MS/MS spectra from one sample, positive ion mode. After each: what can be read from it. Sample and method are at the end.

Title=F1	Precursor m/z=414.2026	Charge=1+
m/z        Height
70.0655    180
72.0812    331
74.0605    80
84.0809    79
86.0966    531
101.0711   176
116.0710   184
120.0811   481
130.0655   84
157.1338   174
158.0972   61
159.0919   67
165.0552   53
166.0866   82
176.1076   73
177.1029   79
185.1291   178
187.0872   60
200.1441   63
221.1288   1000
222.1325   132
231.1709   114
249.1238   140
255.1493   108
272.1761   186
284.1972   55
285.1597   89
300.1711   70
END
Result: [M+H]+ of C22H27N3O5; a weak lead is Phe-Thr-Phe, CC(O)C(NC(=O)C(N)Cc1ccccc1)C(=O)NC(Cc1ccccc1)C(=O)O or something close to it. Likely class: Polypeptides. (p = 0.51). Observed at 2.9 min.
Peak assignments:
  70.0655 C4H8N+
  72.0812 C4H10N+
  74.0605 C3H8NO+
  84.0809 C5H10N+
  86.0966 C5H12N+
  101.0711 C4H9N2O+
  116.0710 C5H10NO2+
  120.0811 C8H10N+
  130.0655 C9H8N+
  157.1338 C8H17N2O+
  158.0972 C11H12N+
  159.0919 C10H11N2+
  165.0552 C9H9O3+
  166.0866 C9H12NO2+
  176.1076 C11H14NO+
  177.1029 C10H13N2O+
  185.1291 C9H17N2O2+
  187.0872 C11H11N2O+
  200.1441 C14H18N+
  221.1288 C12H17N2O2+
  249.1238 C13H17N2O3+
  255.1493 C16H19N2O+
  272.1761 C16H22N3O+
  285.1597 C17H21N2O2+
  300.1711 C17H22N3O2+
Chance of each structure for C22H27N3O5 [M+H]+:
  0.11 Phe-Thr-Phe, CC(O)C(NC(=O)C(N)Cc1ccccc1)C(=O)NC(Cc1ccccc1)C(=O)O
  0.03 Thr-Phe-Phe, CC(O)C(N)C(=O)NC(Cc1ccccc1)C(=O)NC(Cc1ccccc1)C(=O)O
  0.86 something else

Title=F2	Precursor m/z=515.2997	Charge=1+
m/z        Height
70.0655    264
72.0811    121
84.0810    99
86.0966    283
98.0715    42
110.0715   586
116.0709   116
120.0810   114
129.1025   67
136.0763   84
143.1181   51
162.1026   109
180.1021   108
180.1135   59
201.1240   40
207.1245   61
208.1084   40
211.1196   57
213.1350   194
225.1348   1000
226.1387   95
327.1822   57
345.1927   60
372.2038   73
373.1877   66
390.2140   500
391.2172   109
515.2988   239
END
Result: Small ions: 162.1026 C9H12N3+, 143.1181 C7H15N2O+, 136.0763 C8H10NO+, 129.1025 C6H13N2O+, 120.0810 C8H10N+, 116.0709 C5H10NO2+, 110.0715 C5H8N3+, 86.0966 C5H12N+, 84.0810 C5H10N+, 72.0811 C4H10N+, 70.0655 C4H8N+. Possible markers: 110.0715 (histidine immonium), 86.0966 (leucine or isoleucine immonium), 70.0655 (proline immonium). Observed at 2.9 min.

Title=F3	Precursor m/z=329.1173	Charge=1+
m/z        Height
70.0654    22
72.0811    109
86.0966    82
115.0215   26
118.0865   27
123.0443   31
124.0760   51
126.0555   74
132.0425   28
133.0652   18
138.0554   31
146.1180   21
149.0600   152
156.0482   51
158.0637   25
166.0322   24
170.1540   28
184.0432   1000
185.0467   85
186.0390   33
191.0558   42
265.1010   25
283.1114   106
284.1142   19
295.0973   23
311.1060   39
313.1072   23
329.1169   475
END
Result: Ion formula probably C14H21N2O5S+. (p = 0.62). Observed at 2.9 min.
Peak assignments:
  72.0811 C4H10N+
  86.0966 C5H12N+
  124.0760 C7H10NO+
  126.0555 C6H8NO2+
  149.0600 C9H9O2+
  156.0482 C7H10NOS+
  184.0432 C8H10NO2S+
  283.1114 C13H19N2O3S+ (CH2O2 lost)
  329.1169 C14H21N2O5S+ (precursor)

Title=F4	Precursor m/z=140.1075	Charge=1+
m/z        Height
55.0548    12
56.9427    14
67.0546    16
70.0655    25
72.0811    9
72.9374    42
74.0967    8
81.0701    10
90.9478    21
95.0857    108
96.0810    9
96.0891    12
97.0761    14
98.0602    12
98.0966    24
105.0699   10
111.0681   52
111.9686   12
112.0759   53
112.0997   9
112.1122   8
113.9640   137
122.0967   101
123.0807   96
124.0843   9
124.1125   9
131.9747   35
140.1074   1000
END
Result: Ion formula probably C8H14NO+. (p = 0.64). Observed at 2.9 min.
Peak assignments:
  55.0548 C4H7+ (C4H7NO lost)
  67.0546 C5H7+ (C3H7NO lost)
  70.0655 C4H8N+ (C4H6O lost)
  72.0811 C4H10N+ (C4H4O lost)
  74.0967 C4H12N+ (C4H2O lost)
  81.0701 C6H9+ (C2H5NO lost)
  95.0857 C7H11+ (CH3NO lost)
  96.0810 C6H10N+ (C2H4O lost)
  98.0602 C5H8NO+ (C3H6 lost)
  98.0966 C6H12N+ (C2H2O lost)
  105.0699 C8H9+ (H2O + NH3 lost)
  112.0759 C6H10NO+ (C2H4 lost)
  112.1122 C7H14N+ (CO lost)
  122.0967 C8H12N+ (H2O lost)
  123.0807 C8H11O+ (NH3 lost)
  140.1074 C8H14NO+ (precursor)

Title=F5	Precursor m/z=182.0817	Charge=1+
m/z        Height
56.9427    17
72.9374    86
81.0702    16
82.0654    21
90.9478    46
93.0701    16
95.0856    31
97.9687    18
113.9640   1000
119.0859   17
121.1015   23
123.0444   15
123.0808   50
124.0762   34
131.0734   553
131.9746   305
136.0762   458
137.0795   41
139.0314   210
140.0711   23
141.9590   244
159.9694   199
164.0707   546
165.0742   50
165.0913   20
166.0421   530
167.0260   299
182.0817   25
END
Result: Ion formula probably C9H12NO3+. Much of the strong signal is not assigned to this ion. Observed at 2.9 min.

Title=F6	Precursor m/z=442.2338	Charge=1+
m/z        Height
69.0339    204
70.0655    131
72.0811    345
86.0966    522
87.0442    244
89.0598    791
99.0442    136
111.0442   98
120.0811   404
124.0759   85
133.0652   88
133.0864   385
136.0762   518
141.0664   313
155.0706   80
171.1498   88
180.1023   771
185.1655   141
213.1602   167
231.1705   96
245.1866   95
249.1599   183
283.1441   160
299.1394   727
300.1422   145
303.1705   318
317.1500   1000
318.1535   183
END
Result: Ion formula probably C24H32N3O5+. (p = 0.54). Observed at 3.0 min.
Peak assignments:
  69.0339 C4H5O+
  70.0655 C4H8N+
  72.0811 C4H10N+
  86.0966 C5H12N+
  87.0442 C4H7O2+
  99.0442 C5H7O2+
  111.0442 C6H7O2+
  120.0811 C8H10N+
  124.0759 C7H10NO+
  133.0652 C9H9O+
  136.0762 C8H10NO+
  141.0664 C6H9N2O2+
  155.0706 C8H11O3+
  171.1498 C9H19N2O+
  180.1023 C10H14NO2+
  185.1655 C10H21N2O+
  213.1602 C11H21N2O2+
  231.1705 C11H23N2O3+
  245.1866 C12H25N2O3+
  249.1599 C14H21N2O2+
  283.1441 C17H19N2O2+
  299.1394 C17H19N2O3+
  303.1705 C17H23N2O3+
  317.1500 C17H21N2O4+

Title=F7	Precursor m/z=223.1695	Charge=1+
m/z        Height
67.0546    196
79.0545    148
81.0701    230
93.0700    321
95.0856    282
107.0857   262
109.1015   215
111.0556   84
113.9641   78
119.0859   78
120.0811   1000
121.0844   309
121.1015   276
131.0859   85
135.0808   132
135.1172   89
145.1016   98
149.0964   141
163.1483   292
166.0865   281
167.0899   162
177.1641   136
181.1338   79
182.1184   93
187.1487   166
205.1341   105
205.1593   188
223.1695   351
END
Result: Mass differences fit H2O to 205.1593, 2 H2O to 187.1487, CH2O2 to 177.1641, C2H4O2 to 163.1483. Small ions: 163.1483 C12H19+, 149.0964 C10H13O+, 135.1172 C10H15+, 135.0808 C9H11O+, 121.1015 C9H13+, 119.0859 C9H11+, 109.1015 C8H13+, 107.0857 C8H11+, 95.0856 C7H11+, 93.0700 C7H9+, 81.0701 C6H9+, 79.0545 C6H7+, 67.0546 C5H7+. Observed at 3.0 min.

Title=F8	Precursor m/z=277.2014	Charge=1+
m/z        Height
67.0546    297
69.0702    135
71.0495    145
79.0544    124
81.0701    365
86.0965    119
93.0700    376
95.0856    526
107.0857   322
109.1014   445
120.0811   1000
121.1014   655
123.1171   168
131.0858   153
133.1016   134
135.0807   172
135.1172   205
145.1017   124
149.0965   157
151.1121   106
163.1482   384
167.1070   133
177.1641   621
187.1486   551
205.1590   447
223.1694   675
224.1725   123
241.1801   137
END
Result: Mass differences fit 2 H2O to 241.1801, 3 H2O to 223.1694. Small ions: 120.0811 C8H10N+, 86.0965 C5H12N+, 71.0495 C4H7O+, 69.0702 C5H9+, 67.0546 C5H7+. Possible markers: 120.0811 (phenylalanine immonium). Observed at 3.0 min.

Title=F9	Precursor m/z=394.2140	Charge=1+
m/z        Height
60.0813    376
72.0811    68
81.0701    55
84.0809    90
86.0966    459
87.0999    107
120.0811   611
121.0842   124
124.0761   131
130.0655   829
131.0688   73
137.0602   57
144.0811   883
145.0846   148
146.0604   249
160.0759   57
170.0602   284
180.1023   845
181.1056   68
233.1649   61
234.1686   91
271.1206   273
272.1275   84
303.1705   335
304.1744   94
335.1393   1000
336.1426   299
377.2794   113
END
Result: Likely formula C23H28N3O3 ([M]+, ion C23H28N3O3+). Likely class: Carboxylic acids and derivatives. (p = 0.85). Observed at 3.0 min.
Peak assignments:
  60.0813 C3H10N+
  72.0811 C4H10N+
  81.0701 C6H9+
  84.0809 C5H10N+
  86.0966 C5H12N+
  120.0811 C8H10N+
  124.0761 C7H10NO+
  130.0655 C9H8N+
  137.0602 C8H9O2+
  144.0811 C10H10N+
  146.0604 C9H8NO+
  160.0759 C10H10NO+
  170.0602 C11H8NO+
  180.1023 C10H14NO2+
  233.1649 C14H21N2O+
  271.1206 C16H17NO3+•
  303.1705 C17H23N2O3+ (C6H5N lost)
  335.1393 C20H19N2O3+ (C3H9N lost)
Chance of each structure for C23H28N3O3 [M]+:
  0.21 C[N+](C)(C)C(Cc1c[nH]c2ccccc12)C(=O)NC(Cc1ccccc1)C(=O)O (in silico)
  0.79 something else

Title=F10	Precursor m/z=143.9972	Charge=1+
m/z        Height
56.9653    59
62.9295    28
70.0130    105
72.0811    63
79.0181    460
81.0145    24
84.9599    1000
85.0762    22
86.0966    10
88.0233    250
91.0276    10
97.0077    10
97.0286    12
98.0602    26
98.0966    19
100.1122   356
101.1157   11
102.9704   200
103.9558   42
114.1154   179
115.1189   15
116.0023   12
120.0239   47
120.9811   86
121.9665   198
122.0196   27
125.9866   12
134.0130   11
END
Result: Small ions: 79.0181 C5H3O+. Observed at 3.0 min.

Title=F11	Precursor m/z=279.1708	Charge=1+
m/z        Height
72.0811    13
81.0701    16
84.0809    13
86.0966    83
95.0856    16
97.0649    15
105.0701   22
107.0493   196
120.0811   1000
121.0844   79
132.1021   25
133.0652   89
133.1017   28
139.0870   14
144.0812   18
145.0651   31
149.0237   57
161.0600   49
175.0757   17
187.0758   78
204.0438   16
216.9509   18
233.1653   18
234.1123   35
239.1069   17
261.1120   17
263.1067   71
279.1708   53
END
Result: [M+H]+ of C15H22N2O3; a weak lead is H-Phe-Leu-OH, CC(C)CC(NC(=O)C(N)Cc1ccccc1)C(=O)O or something close to it. Likely class: Carboxylic acids and derivatives. (p = 0.51). Observed at 3.0 min.
Peak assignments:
  86.0966 C5H12N+
  107.0493 C7H7O+
  120.0811 C8H10N+
  133.0652 C9H9O+
  149.0237 C8H5O3+
  161.0600 C10H9O2+
  187.0758 C12H11O2+ (C3H12N2O lost)
  279.1708 C15H23N2O3+ (precursor)

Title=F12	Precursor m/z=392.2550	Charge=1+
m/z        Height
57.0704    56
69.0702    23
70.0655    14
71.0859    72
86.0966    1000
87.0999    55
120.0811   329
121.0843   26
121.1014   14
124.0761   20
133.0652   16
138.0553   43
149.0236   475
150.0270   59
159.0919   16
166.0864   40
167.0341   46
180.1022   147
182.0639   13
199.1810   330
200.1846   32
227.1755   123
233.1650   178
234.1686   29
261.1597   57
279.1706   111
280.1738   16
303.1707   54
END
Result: [M+H]+ of C21H33N3O4; a weak lead is Leu-Leu-Phe, CC(C)CC(N)C(=O)NC(CC(C)C)C(=O)NC(Cc1ccccc1)C(=O)O or something close to it. Likely class: Polypeptides. (p = 0.52). Observed at 3.0 min.
Peak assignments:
  57.0704 C4H9+
  71.0859 C5H11+
  86.0966 C5H12N+
  120.0811 C8H10N+
  138.0553 C7H8NO2+
  149.0236 C8H5O3+
  167.0341 C8H7O4+
  180.1022 C10H14NO2+
  199.1810 C11H23N2O+
  227.1755 C12H23N2O2+
  233.1650 C14H21N2O+
  261.1597 C15H21N2O2+
  279.1706 C15H23N2O3+
  303.1707 C17H23N2O3+ (C4H11NO lost)
Chance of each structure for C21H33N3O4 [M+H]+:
  0.23 Leu-Leu-Phe, CC(C)CC(N)C(=O)NC(CC(C)C)C(=O)NC(Cc1ccccc1)C(=O)O
  0.10 Leu-Ile-Phe, CCC(C)C(NC(=O)C(N)CC(C)C)C(=O)NC(Cc1ccccc1)C(=O)O
  0.06 Ile-Leu-Phe, CCC(C)C(N)C(=O)NC(CC(C)C)C(=O)NC(Cc1ccccc1)C(=O)O
  0.06 Ile-Ile-Phe, CCC(C)C(N)C(=O)NC(C(=O)NC(Cc1ccccc1)C(=O)O)C(C)CC
  0.55 something else

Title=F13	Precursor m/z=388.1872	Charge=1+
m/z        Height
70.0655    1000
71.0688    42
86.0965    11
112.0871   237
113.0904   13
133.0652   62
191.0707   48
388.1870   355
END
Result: Formula candidates: C20H26N3O5+ (score 0.86, explains 87%). If right, neutral C20H25N3O5, [M+H]+. If C20H26N3O5+: peaks explained: 191.0707 C11H11O3+, 133.0652 C9H9O+, 112.0871 C5H10N3+, 70.0655 C4H8N+. Observed at 3.0 min.

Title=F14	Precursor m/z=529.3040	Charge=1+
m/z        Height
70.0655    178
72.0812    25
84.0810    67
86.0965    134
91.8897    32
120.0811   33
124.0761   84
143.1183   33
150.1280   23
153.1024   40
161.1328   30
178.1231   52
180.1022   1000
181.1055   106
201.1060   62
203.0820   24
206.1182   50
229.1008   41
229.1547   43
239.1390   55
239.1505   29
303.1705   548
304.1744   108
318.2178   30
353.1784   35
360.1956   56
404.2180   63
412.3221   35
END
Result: Small ions: 124.0761 C7H10NO+, 86.0965 C5H12N+, 84.0810 C5H10N+, 70.0655 C4H8N+. Possible markers: 70.0655 (proline immonium). Observed at 3.1 min.

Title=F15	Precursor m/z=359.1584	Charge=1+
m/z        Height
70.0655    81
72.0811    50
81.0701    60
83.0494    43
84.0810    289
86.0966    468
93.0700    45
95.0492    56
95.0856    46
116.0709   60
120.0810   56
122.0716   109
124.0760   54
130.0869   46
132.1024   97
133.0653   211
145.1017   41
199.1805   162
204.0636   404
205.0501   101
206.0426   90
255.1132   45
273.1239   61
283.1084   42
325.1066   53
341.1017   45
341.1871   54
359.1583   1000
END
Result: Ion formula probably C17H24N2NaO5+. This scan alone may not settle the call. (p = 0.75). Observed at 3.1 min.
Peak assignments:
  70.0655 C4H8N+
  72.0811 C4H10N+
  81.0701 C6H9+
  83.0494 C5H7O+
  84.0810 C5H10N+
  86.0966 C5H12N+
  93.0700 C7H9+
  95.0492 C6H7O+
  95.0856 C7H11+
  116.0709 C5H10NO2+
  120.0810 C8H10N+
  124.0760 C7H10NO+
  130.0869 C6H12NO2+
  132.1024 C6H14NO2+
  133.0653 C9H9O+
  145.1017 C11H13+
  204.0636 C9H11NNaO3+
  205.0501 C11H9O4+
  206.0426 C8H9NNaO4+
  255.1132 C15H15N2O2+
  273.1239 C15H17N2O3+ (C2H7NaO2 lost)
  359.1583 C17H24N2NaO5+ (precursor)

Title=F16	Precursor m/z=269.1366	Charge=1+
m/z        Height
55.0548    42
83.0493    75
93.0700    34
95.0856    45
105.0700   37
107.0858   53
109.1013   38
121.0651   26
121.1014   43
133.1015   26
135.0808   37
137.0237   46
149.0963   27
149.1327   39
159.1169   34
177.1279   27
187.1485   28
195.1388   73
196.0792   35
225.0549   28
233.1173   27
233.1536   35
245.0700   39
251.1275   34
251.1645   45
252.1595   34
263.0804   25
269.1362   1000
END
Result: Ion formula probably C12H22NaO5+. Another ion of the same compound would help confirm this. (p = 0.51). Observed at 3.1 min.
Peak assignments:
  55.0548 C4H7+
  83.0493 C5H7O+
  93.0700 C7H9+
  95.0856 C7H11+
  105.0700 C8H9+
  107.0858 C8H11+
  109.1013 C8H13+
  121.0651 C8H9O+
  121.1014 C9H13+
  133.1015 C10H13+
  135.0808 C9H11O+
  149.0963 C10H13O+
  149.1327 C11H17+
  177.1279 C12H17O+ (H5NaO4 lost)
  195.1388 C12H19O2+ (H3NaO3 lost)
  269.1362 C12H22NaO5+ (precursor)

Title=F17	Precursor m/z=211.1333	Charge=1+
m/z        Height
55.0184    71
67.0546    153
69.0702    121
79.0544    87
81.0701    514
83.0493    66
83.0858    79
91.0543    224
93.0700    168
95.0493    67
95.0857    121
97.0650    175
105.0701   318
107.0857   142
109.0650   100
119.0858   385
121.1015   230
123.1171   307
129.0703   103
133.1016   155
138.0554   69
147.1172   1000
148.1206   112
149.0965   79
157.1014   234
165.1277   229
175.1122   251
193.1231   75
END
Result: A weak lead: FA 12:2;O2, C12H20O4, [M+H-H2O]+. (p = 0.50). Observed at 3.1 min.
Peak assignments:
  55.0184 C3H3O+
  67.0546 C5H7+
  69.0702 C5H9+
  79.0544 C6H7+
  81.0701 C6H9+
  83.0493 C5H7O+
  83.0858 C6H11+
  91.0543 C7H7+
  93.0700 C7H9+
  95.0493 C6H7O+
  95.0857 C7H11+
  97.0650 C6H9O+
  105.0701 C8H9+
  107.0857 C8H11+
  109.0650 C7H9O+
  119.0858 C9H11+ (C3H8O3 lost)
  121.1015 C9H13+ (C3H6O3 lost)
  123.1171 C9H15+ (C3H4O3 lost)
  129.0703 C10H9+ (C2H10O3 lost)
  133.1016 C10H13+ (C2H6O3 lost)
  147.1172 C11H15+ (CH2O2 + H2O lost)
  149.0965 C10H13O+ (C2H6O2 lost)
  157.1014 C12H13+ (3 H2O lost)
  165.1277 C11H17O+ (CH2O2 lost)
  175.1122 C12H15O+ (2 H2O lost)
  193.1231 C12H17O2+ (H2O lost)

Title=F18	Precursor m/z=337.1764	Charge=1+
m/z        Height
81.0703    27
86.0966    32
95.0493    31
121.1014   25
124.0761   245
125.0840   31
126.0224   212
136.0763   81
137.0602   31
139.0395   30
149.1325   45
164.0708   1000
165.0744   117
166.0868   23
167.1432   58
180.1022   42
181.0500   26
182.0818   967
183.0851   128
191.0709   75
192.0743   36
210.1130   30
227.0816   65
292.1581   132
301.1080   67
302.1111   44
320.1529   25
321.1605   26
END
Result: Likely formula C17H24N2O5 ([M+H]+, ion C17H25N2O5+). This scan alone may not settle the call. (p = 0.73). Observed at 3.1 min.
Peak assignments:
  124.0761 C7H10NO+
  136.0763 C8H10NO+
  149.1325 C11H17+
  164.0708 C9H10NO2+
  167.1432 C11H19O+
  180.1022 C10H14NO2+
  182.0818 C9H12NO3+
  191.0709 C11H11O3+

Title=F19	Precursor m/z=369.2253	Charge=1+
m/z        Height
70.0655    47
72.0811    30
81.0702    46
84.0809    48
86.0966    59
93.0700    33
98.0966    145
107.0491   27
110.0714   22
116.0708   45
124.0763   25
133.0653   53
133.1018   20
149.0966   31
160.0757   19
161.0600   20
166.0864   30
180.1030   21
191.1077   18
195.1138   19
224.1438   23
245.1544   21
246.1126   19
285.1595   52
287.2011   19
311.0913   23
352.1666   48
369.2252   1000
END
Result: Small ions: 149.0966 C10H13O+, 133.1018 C10H13+, 124.0763 C7H10NO+, 116.0708 C5H10NO2+, 110.0714 C5H8N3+, 107.0491 C7H7O+, 98.0966 C6H12N+, 93.0700 C7H9+, 86.0966 C5H12N+, 84.0809 C5H10N+, 81.0702 C6H9+, 72.0811 C4H10N+, 70.0655 C4H8N+. Possible markers: 110.0714 (histidine immonium), 86.0966 (leucine or isoleucine immonium), 84.0809 (lysine or pipecolate immonium). Observed at 3.1 min.

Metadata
Organism: Homo sapiens
Instrument: Q Exactive
Preparation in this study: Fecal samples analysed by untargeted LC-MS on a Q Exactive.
Material: feces
Clinical group: inflammatory bowel disease
Data set: IBD Stool Samples Metabolomics
